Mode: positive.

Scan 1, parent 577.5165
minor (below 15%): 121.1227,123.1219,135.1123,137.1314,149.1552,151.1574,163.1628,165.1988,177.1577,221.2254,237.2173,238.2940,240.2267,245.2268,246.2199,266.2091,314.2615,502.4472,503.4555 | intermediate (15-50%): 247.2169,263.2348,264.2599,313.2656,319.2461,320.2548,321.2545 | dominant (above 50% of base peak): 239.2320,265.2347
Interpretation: Composition C37H69O4+; not identified further. A better scan would help confirm this. Some main peaks are unassigned, so the spectrum may be mixed. RT 27.6 min.

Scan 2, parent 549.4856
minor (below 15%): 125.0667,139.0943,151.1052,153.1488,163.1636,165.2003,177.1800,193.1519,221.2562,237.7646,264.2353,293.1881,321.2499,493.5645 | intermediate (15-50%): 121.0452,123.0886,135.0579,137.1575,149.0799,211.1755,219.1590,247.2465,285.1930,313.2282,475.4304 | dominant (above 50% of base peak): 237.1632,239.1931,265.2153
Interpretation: Tentative composition C35H65O4+. RT 27.5 min.

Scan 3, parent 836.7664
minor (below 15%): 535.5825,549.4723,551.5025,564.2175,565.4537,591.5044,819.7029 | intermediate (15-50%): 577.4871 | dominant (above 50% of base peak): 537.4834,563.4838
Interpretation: Tentative composition C52H102NO6+. Some main peaks are unassigned, so the spectrum may be mixed. RT 27.7 min.

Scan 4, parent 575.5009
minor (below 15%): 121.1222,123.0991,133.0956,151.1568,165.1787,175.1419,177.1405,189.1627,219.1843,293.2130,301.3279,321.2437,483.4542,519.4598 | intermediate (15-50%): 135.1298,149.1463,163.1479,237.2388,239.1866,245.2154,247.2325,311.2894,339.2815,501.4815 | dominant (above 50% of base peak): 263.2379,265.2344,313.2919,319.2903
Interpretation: Tentative composition C37H67O4+. Some main peaks are unassigned, so the spectrum may be mixed. RT 27.5 min.

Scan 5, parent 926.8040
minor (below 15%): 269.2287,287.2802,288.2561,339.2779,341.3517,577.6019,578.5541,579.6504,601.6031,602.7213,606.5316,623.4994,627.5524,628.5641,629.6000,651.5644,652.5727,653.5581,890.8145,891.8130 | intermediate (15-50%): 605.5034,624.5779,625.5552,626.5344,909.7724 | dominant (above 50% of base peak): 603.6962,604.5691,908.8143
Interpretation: Tentative composition C59H106NO6+. The selected precursor is its M+2 isotope peak. RT 27.5 min.

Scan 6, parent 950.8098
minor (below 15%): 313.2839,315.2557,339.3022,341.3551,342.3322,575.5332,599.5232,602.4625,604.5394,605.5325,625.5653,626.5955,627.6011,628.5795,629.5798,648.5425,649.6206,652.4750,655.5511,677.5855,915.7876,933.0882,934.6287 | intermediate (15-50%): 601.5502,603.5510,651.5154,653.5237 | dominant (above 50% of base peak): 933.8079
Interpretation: Tentative composition C61H108NO6+. A better scan would help confirm this. RT 27.3 min.

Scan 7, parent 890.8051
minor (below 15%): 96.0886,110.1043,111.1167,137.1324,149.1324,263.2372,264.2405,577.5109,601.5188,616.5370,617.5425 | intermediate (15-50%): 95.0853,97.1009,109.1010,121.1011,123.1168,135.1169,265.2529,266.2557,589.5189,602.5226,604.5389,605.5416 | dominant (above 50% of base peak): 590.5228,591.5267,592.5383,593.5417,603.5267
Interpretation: Tentative composition C56H106NO6+. The selected precursor is its M+2 isotope peak. RT 27.8 min.

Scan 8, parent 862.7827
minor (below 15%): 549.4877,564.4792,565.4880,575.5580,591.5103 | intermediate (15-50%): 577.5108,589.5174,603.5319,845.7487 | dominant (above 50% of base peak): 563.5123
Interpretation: Tentative composition C54H104NO6+. RT 27.7 min.

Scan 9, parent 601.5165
minor (below 15%): 91.0540 [C7H7+],111.1167 [C8H15+],119.0855 [C9H11+],133.1013 [C10H13+],147.1170 [C11H15+],151.1482 [C11H19+],153.1275 [C10H17O+],161.1325 [C12H17+],163.1482 [C12H19+],165.1638 [C12H21+],175.1482 [C13H19+],245.2267 [C18H29+],247.2422 [C18H31+],527.4832 [C36H63O2+ loss of C3H6O2],545.4934 [C36H65O3+ loss of C3H4O] | intermediate (15-50%): 93.0697 [C7H9+],97.1009 [C7H13+],107.0855 [C8H11+],121.1011 [C9H13+],123.1168 [C9H15+],135.1169 [C10H15+],137.1326 [C10H17+],149.1326 [C11H17+],263.2372 [C18H31O+],265.2526 [C18H33O+] | dominant (above 50% of base peak): 95.0853 [C7H11+],109.1011 [C8H13+],601.5194 [C39H69O4+ precursor]
Interpretation: Tentative composition C39H69O4+. RT 27.5 min.

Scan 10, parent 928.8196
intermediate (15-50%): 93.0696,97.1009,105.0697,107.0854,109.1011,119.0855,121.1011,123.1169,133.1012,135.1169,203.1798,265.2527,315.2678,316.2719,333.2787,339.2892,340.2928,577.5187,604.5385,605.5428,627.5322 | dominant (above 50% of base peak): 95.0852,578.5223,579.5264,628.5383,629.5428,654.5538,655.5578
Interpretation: Tentative composition C59H108NO6+. The selected precursor is its M+2 isotope peak. RT 27.8 min.

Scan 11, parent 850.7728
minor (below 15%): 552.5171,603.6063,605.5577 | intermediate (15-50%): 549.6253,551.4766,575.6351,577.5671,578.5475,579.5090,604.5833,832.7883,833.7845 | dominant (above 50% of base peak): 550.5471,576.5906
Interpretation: Tentative composition C53H102NO6+. The selected precursor is its M+2 isotope peak. RT 27.5 min.

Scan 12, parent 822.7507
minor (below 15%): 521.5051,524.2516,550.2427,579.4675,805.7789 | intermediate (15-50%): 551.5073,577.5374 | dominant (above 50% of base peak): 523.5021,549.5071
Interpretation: Tentative composition C51H100NO6+. A better scan would help confirm this. RT 27.6 min.

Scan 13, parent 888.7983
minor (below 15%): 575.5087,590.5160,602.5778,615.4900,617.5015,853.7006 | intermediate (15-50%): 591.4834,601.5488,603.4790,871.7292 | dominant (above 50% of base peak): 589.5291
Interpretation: Composition C56H106NO6+; not identified further. RT 27.7 min.

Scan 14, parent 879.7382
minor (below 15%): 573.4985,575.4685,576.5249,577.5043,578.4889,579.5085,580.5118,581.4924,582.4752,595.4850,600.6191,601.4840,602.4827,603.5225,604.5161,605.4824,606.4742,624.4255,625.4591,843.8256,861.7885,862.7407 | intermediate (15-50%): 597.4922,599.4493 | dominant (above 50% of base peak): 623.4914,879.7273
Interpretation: Composition C55H100NaO6+; not identified further. A better scan would help confirm this. RT 27.7 min.

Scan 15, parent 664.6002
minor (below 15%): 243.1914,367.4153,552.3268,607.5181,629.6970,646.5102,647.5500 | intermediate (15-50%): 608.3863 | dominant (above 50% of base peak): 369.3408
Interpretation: Composition C45H78NO2+; not identified further. This ion alone may not settle the call. RT 27.8 min.

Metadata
Species: Homo sapiens
Preparation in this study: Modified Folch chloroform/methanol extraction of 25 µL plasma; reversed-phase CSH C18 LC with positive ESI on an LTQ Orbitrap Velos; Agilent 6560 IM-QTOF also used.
Material: plasma
Method: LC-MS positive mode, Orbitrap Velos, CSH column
Extract: modified Folch chloroform/methanol
Project: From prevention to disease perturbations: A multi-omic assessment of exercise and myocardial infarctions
